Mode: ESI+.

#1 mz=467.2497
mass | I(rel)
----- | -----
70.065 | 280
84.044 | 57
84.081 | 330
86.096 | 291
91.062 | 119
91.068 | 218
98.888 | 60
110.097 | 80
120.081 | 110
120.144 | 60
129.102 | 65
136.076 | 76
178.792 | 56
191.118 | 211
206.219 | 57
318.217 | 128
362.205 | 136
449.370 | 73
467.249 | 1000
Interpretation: Ion C22H35N4O7+, likely [M+H]+ of C22H34N4O7; structure open. This scan alone may not settle the call. Confidence 0.71. RT 3.4 min.
Fragment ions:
m/z 467.249 precursor
m/z 318.217 C18H28N3O2+
m/z 191.118 C11H15N2O+
m/z 136.076 C8H10NO+
m/z 129.102 C6H13N2O+
m/z 120.081 C8H10N+
m/z 110.097 C7H12N+
m/z 86.096 C5H12N+
m/z 84.081 C5H10N+
m/z 84.044 C4H6NO+
m/z 70.065 C4H8N+

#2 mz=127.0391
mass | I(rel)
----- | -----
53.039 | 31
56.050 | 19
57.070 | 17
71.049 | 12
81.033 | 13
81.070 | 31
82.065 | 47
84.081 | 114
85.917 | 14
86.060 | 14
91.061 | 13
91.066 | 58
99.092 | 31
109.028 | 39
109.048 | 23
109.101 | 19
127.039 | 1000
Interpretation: Precursor loses H2O to 109.028, HCl to 91.061, CH2O2 to 81.033, C2H2O3 to 53.039. Fragments with one fitting formula: 109.028 C6H5O2+, 81.033 C5H5O+, 71.049 C4H7O+, 53.039 C4H5+. No formula scored well. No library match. RT 3.1 min.

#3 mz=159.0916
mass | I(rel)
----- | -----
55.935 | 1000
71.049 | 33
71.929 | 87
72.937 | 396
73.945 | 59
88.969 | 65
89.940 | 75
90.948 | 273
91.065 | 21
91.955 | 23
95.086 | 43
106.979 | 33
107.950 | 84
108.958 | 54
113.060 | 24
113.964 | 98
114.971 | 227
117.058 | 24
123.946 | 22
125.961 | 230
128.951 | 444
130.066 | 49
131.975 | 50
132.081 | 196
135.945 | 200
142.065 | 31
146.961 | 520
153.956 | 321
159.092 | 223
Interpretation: Likely inorganic or metal-containing ion. Confidence 0.80. RT 2.9 min.

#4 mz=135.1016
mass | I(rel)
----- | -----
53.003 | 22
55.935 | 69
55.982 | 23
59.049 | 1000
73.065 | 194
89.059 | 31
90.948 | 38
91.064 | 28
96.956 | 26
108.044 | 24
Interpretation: Likely Diglyme, COCCOCCOC (C6H14O3, [M+H]+). Likely class: Organooxygen compounds. Confidence 0.73. RT 3.2 min.
Fragment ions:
m/z 73.065 C4H9O+ (loss of C2H6O2)
m/z 59.049 C3H7O+ (loss of C3H8O2)
Possible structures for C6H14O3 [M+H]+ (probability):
Diglyme, COCCOCCOC: 0.73
not listed: 0.27

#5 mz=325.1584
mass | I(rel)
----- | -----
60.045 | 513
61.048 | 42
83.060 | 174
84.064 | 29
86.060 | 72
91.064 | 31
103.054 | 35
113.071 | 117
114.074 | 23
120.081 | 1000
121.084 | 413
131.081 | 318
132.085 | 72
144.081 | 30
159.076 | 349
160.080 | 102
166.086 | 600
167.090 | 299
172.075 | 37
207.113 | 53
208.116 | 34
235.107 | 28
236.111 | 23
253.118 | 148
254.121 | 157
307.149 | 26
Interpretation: Fragments with one fitting formula: 159.076 C6H11N2O3+, 131.081 C5H11N2O2+, 120.081 C8H10N+, 113.071 C5H9N2O+, 86.060 C4H8NO+, 83.060 C4H7N2+, 60.045 C2H6NO+. No formula scored well. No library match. RT 3.3 min.

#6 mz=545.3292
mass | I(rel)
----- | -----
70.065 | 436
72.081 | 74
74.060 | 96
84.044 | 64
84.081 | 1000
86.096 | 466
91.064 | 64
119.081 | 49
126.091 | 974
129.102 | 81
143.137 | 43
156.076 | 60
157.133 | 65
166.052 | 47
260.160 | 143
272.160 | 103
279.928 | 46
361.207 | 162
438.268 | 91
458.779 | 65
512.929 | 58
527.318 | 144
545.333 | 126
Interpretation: Ion formula probably C24H45N6O8+. Confidence 0.62. RT 3.3 min.
Fragment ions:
m/z 545.333 precursor
m/z 527.318 C24H43N6O7+ (loss of H2O)
m/z 361.207 C15H29N4O6+
m/z 272.160 C12H22N3O4+
m/z 260.160 C11H22N3O4+
m/z 157.133 C8H17N2O+
m/z 156.076 C6H10N3O2+
m/z 129.102 C6H13N2O+
m/z 126.091 C7H12NO+
m/z 119.081 C4H11N2O2+
m/z 86.096 C5H12N+
m/z 84.081 C5H10N+
m/z 84.044 C4H6NO+
m/z 74.060 C3H8NO+
m/z 72.081 C4H10N+
m/z 70.065 C4H8N+

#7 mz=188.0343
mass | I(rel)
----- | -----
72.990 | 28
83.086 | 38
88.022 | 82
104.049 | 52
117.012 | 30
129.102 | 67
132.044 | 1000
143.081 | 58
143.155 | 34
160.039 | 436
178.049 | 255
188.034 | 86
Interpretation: Likely calcium adduct ion: CaC4H10N3O3+. Confidence 0.70. RT 3.2 min.

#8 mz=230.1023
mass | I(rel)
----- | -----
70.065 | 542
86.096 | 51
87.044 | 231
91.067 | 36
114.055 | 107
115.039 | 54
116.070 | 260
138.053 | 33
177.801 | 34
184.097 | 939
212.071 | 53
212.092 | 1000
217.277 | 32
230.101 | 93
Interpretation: Likely 1-(4-carboxybutanoyl)pyrrolidine-2-carboxylic acid, O=C(O)CCCC(=O)N1CCCC1C(=O)O (C10H15NO5, [M+H]+). Confidence 0.71. RT 3.3 min.
Fragment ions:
m/z 230.101 precursor
m/z 212.092 C10H14NO4+ (loss of H2O)
m/z 184.097 C9H14NO3+ (loss of CH2O2)
m/z 116.070 C5H10NO2+ from *N1CCCC1C(=O)O
m/z 115.039 C5H7O3+ from *C(=O)CCCC(=O)O
m/z 114.055 C5H8NO2+ from *N1CCCC1C(=O)O
m/z 87.044 C4H7O2+ from *CCCC(=O)O
m/z 86.096 C5H12N+
m/z 70.065 C4H8N+ pyrrolinium (proline/pyrrolidine immonium)
Possible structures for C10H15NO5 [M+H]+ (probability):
1-(4-carboxybutanoyl)pyrrolidine-2-carboxylic acid, O=C(O)CCCC(=O)N1CCCC1C(=O)O: 0.71
1-[(3R)-3-carboxybutanoyl]pyrrolidine-2-carboxylic acid, CC(CC(=O)N1CCCC1C(=O)O)C(=O)O: 0.03
not listed: 0.26

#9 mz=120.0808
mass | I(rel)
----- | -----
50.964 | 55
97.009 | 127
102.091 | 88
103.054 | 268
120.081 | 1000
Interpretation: Ion formula C8H10N+; adduct and structure open. May be an in-source fragment. RT 2.8 min.

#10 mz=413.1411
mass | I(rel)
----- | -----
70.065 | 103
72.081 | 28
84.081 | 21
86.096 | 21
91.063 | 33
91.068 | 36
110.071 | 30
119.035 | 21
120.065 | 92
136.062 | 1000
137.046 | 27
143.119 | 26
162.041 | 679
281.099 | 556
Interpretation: Likely N6-Threonylcarbamoyladenosine, CC(O)C(NC(=O)Nc1ncnc2c1ncn2C1OC(CO)C(O)C1O)C(=O)O (C15H20N6O8, [M+H]+). Likely class: Purine nucleosides. Confidence 0.75. RT 3.3 min.
Fragment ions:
m/z 281.099 C10H13N6O4+ from *n1cnc2c(NC(=O)NC(C(=O)O)C(C)O)ncnc21
m/z 162.041 C6H4N5O+
m/z 136.062 C5H6N5+ protonated adenine
m/z 120.065 C4H10NO3+ from *NC(C(=O)O)C(C)O
m/z 70.065 C4H8N+
Possible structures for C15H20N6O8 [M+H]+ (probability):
N6-Threonylcarbamoyladenosine, CC(O)C(NC(=O)Nc1ncnc2c1ncn2C1OC(CO)C(O)C1O)C(=O)O: 0.75
not listed: 0.25

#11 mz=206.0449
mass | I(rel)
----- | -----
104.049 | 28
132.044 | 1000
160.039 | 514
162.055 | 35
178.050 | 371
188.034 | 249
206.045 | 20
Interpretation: Tentatively xanthurenic acid, O=C(O)c1cc(O)c2cccc(O)c2n1 (C10H7NO4, [M+H]+). Confidence 0.64. RT 3.2 min.
Fragment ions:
m/z 206.045 precursor
m/z 188.034 C10H6NO3+ (loss of H2O)
m/z 178.050 C9H8NO3+ (loss of CO)
m/z 160.039 C9H6NO2+ (loss of CH2O2)
m/z 132.044 C8H6NO+ (loss of C2H2O3)
Possible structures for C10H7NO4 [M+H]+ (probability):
xanthurenic acid, O=C(O)c1cc(O)c2cccc(O)c2n1: 0.64
not listed: 0.36

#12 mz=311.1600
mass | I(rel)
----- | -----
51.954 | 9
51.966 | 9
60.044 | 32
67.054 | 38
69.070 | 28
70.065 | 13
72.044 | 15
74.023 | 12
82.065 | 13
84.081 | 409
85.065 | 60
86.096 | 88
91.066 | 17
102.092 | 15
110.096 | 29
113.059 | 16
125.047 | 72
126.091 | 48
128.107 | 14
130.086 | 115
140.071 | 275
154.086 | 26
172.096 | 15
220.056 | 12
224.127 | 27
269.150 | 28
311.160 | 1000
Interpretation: Ion C15H23N2O5+, likely [M+H]+ of C15H22N2O5; structure open. Confidence 0.87. RT 3.1 min.
Fragment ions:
m/z 311.160 precursor
m/z 154.086 C8H12NO2+
m/z 140.071 C7H10NO2+
m/z 130.086 C6H12NO2+
m/z 126.091 C7H12NO+
m/z 125.047 C6H7NO2+•
m/z 110.096 C7H12N+
m/z 86.096 C5H12N+
m/z 85.065 C5H9O+
m/z 84.081 C5H10N+
m/z 69.070 C5H9+
m/z 67.054 C5H7+
m/z 60.044 C2H6NO+

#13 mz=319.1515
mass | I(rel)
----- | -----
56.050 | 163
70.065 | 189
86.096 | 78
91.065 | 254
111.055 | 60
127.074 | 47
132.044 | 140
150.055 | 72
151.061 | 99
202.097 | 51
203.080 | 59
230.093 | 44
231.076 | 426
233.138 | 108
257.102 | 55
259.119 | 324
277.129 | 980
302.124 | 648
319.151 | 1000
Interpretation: Ion formula probably C14H19N6O3+. This scan alone may not settle the call. Confidence 0.75. RT 3.3 min.
Fragment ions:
m/z 319.151 precursor
m/z 302.124 C14H16N5O3+ (loss of NH3)
m/z 277.129 C13H17N4O3+ (loss of CH2N2)
m/z 259.119 C13H15N4O2+ (loss of CH4N2O)
m/z 231.076 C12H11N2O3+ (loss of C2H8N4)
m/z 203.080 C11H11N2O2+
m/z 202.097 C11H12N3O+
m/z 151.061 C6H7N4O+
m/z 150.055 C8H8NO2+
m/z 132.044 C8H6NO+
m/z 111.055 C5H7N2O+
m/z 86.096 C5H12N+
m/z 70.065 C4H8N+
m/z 56.050 C3H6N+

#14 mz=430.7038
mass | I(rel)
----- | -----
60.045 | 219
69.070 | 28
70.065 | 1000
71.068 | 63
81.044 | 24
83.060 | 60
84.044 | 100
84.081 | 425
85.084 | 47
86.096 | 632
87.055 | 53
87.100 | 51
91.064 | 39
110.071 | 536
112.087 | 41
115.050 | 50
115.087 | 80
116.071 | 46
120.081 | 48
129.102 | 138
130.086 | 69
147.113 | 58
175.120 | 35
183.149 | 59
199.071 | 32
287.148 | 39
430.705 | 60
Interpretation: Fragments with one fitting formula: 147.113 C6H15N2O2+, 130.086 C6H12NO2+, 129.102 C6H13N2O+, 115.087 C5H11N2O+, 110.071 C5H8N3+, 87.055 C3H7N2O+, 86.096 C5H12N+, 84.081 C5H10N+, 84.044 C4H6NO+, 83.060 C4H7N2+, 70.065 C4H8N+, 60.045 C2H6NO+. No formula scored well. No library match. RT 3.1 min.

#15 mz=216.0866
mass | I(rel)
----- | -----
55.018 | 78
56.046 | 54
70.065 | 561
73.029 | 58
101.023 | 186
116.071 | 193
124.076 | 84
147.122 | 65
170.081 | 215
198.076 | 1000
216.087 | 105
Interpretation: Likely Succinyl-L-proline, O=C(O)CCC(=O)N1CCCC1C(=O)O (C9H13NO5, [M+H]+). Confidence 0.78. RT 2.8 min.
Fragment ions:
m/z 216.087 precursor
m/z 198.076 C9H12NO4+ (loss of H2O)
m/z 170.081 C8H12NO3+ (loss of CH2O2)
m/z 124.076 C7H10NO+ (loss of C2H4O4)
m/z 116.071 C5H10NO2+ from *N1CCCC1C(=O)O
m/z 101.023 C4H5O3+ from *C(=O)CCC(=O)O
m/z 73.029 C3H5O2+
m/z 70.065 C4H8N+ pyrrolinium (proline/pyrrolidine immonium)
m/z 55.018 C3H3O+
Possible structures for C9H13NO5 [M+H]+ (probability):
Succinyl-L-proline, O=C(O)CCC(=O)N1CCCC1C(=O)O: 0.78
not listed: 0.22

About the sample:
Organism or sample type: Mus musculus
Acquired on: Q Exactive
Preparation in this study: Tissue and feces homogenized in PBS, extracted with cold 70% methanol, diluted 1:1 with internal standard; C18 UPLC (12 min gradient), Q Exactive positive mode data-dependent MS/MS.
Genotype: wild type
Material: cecum
Extract: 70% methanol
Dataset: BAAT knockout mouse metabolome
Repository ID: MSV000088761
